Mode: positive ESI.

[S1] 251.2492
139.1232=13(C8H15N2+) 140.1264=1 152.1313=1 195.1862=30(C12H23N2+) 196.1084=1 196.1895=4 251.2489=100(C16H31N2+ (precursor))
-> Best ion formula, uncertain: C16H31N2+. RT 259 s.
Candidates for C16H31N2 [M]+, with the chance of each: 1,3-dibutyl-2-pentylimidazol-1-ium, CCCCCc1n(CCCC)cc[n+]1CCCC 13%; not listed 87%

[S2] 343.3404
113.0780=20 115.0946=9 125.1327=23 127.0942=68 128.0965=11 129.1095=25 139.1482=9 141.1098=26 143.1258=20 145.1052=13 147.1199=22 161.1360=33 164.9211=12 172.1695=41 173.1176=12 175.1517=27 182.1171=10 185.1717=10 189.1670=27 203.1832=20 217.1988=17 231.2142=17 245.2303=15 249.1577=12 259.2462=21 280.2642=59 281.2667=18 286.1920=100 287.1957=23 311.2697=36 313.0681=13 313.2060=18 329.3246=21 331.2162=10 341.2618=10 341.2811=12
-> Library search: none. Formula: undetermined. Fragments with one fitting formula: 139.1482 C10H19+, 125.1327 C9H17+. RT 264 s.

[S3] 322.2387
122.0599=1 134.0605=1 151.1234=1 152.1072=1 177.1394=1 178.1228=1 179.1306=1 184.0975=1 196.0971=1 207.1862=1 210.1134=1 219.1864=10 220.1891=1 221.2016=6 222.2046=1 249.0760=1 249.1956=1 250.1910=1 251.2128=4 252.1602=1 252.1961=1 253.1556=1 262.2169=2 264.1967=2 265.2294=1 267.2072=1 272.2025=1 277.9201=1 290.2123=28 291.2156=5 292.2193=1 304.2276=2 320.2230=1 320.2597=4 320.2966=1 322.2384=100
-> Best ion formula, uncertain: C19H32NO3+. This scan alone may not settle the call. RT 287 s.

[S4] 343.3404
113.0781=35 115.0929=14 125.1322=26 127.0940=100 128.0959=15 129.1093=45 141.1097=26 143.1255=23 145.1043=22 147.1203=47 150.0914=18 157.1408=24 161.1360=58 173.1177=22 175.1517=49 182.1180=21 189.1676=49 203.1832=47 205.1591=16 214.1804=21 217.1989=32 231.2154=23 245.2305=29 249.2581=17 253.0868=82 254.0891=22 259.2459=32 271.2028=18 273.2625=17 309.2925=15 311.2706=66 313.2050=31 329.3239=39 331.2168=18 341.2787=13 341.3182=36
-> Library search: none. Formula: undetermined. Fragments with one fitting formula: 125.1322 C9H17+. RT 294 s.

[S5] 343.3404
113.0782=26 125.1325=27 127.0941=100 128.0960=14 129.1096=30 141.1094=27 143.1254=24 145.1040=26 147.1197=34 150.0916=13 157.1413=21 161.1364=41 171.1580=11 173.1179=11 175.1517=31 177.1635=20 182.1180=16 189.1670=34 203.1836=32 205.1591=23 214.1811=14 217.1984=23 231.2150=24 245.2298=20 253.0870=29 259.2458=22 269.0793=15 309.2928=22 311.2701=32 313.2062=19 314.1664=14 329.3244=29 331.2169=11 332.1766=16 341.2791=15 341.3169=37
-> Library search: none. Formula: undetermined. Fragments with one fitting formula: 125.1325 C9H17+. RT 297 s.

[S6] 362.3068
246.2223=1 274.2175=7(C18H28NO+) 275.2206=1 292.2291=1 304.2287=1 306.2438=39(C19H32NO2+) 307.2471=8 308.2503=1 362.3065=100(C23H40NO2+ (precursor))
-> Best ion formula, uncertain: C23H40NO2+. RT 311 s.

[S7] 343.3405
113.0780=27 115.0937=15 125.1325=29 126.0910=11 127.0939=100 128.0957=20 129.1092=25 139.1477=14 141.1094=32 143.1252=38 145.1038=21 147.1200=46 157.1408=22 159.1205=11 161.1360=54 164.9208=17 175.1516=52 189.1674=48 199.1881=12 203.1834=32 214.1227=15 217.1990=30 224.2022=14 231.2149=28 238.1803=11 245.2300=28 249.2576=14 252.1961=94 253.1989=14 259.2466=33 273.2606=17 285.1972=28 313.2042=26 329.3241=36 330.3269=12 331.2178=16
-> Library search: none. Formula: undetermined. Fragments with one fitting formula: 139.1477 C10H19+, 125.1325 C9H17+. RT 315 s.

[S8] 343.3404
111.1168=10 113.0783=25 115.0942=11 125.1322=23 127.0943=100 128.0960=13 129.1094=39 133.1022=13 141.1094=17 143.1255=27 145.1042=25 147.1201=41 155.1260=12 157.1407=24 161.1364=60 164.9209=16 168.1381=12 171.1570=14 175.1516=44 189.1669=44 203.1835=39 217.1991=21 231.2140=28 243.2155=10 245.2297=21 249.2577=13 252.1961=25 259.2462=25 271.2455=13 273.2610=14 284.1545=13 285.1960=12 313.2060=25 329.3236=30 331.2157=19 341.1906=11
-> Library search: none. Formula: undetermined. Fragments with one fitting formula: 133.1022 C10H13+, 125.1322 C9H17+, 111.1168 C8H15+. RT 322 s.

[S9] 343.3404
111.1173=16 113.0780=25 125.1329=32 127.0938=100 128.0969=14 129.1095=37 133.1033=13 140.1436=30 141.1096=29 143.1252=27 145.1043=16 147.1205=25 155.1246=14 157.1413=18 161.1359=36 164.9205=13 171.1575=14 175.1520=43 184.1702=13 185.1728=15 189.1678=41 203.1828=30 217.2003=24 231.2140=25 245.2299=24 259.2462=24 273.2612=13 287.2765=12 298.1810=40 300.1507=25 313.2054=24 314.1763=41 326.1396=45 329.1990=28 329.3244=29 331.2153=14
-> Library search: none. Formula: undetermined. Fragments with one fitting formula: 140.1436 C9H18N+, 125.1329 C9H17+, 111.1173 C8H15+. RT 333 s.

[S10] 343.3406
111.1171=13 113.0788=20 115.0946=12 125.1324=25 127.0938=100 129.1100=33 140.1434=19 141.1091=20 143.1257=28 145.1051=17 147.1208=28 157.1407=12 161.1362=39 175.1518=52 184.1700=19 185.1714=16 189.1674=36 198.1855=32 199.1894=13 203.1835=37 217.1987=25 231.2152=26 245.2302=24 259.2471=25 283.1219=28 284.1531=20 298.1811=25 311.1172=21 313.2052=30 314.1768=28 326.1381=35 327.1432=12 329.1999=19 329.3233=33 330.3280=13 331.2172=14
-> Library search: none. Formula: undetermined. Fragments with one fitting formula: 140.1434 C9H18N+, 125.1324 C9H17+, 111.1171 C8H15+. RT 340 s.

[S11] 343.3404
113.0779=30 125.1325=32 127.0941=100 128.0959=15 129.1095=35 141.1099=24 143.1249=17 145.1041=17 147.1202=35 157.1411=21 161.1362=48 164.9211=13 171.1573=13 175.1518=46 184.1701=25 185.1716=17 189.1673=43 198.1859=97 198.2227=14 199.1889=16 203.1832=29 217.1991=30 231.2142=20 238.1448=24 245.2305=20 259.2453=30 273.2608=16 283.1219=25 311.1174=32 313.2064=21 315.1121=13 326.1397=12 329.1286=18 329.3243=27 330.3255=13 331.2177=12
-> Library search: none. Formula: undetermined. Fragments with one fitting formula: 125.1325 C9H17+. RT 347 s.

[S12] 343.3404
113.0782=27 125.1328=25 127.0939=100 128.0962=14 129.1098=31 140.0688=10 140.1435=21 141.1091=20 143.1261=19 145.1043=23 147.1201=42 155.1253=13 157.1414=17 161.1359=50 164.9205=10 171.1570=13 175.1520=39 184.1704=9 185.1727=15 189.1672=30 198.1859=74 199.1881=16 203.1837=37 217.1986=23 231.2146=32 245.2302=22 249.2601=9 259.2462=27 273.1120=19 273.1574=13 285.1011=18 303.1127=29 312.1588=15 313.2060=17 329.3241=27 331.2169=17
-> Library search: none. Formula: undetermined. Fragments with one fitting formula: 140.1435 C9H18N+, 125.1328 C9H17+. RT 361 s.

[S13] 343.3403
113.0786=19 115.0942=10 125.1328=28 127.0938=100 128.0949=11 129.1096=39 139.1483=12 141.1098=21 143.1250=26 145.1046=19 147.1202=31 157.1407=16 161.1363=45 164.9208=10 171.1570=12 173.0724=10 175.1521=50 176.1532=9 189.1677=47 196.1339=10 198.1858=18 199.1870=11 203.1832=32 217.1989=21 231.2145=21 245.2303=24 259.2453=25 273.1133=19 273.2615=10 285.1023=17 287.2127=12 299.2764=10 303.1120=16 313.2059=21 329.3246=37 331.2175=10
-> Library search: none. Formula: undetermined. Fragments with one fitting formula: 139.1483 C10H19+, 125.1328 C9H17+. RT 366 s.

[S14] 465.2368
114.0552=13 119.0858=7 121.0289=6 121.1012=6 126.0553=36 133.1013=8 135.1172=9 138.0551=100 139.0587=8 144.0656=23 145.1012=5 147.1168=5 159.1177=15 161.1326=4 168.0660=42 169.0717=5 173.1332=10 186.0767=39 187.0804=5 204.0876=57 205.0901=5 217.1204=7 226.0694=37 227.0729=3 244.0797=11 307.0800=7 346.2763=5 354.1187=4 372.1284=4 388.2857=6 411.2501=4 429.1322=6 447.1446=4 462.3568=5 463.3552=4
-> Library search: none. Formula: undetermined. Fragments with one fitting formula: 173.1332 C13H17+, 159.1177 C12H15+, 147.1168 C11H15+, 145.1012 C11H13+, 144.0656 C6H10NO3+, 135.1172 C10H15+, 133.1013 C10H13+, 121.1012 C9H13+, 119.0858 C9H11+, 114.0552 C5H8NO2+. RT 369 s.

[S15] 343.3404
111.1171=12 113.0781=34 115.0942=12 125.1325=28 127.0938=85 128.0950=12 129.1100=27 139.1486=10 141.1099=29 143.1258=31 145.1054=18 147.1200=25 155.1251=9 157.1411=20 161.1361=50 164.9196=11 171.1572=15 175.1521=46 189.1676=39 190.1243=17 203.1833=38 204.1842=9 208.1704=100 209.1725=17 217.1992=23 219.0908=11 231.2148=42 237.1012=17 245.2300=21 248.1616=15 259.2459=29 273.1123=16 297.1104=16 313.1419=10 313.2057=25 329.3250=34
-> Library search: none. Formula: undetermined. Fragments with one fitting formula: 139.1486 C10H19+, 125.1325 C9H17+, 111.1171 C8H15+. RT 385 s.

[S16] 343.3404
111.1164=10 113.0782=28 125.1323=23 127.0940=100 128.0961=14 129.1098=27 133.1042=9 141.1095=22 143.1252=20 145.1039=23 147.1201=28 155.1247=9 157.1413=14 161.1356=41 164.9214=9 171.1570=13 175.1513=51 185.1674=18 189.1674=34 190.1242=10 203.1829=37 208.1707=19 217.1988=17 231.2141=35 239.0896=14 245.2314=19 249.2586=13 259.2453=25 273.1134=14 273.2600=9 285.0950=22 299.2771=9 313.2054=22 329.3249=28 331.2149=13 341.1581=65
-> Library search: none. Formula: undetermined. Fragments with one fitting formula: 125.1323 C9H17+, 111.1164 C8H15+. RT 393 s.

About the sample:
Species: Nocardia
Instrument: maXis
Study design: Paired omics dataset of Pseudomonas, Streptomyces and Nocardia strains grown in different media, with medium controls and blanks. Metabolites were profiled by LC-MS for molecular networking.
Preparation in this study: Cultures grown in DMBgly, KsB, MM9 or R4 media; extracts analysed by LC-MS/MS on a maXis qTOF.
Strain: IFM0406
Dataset: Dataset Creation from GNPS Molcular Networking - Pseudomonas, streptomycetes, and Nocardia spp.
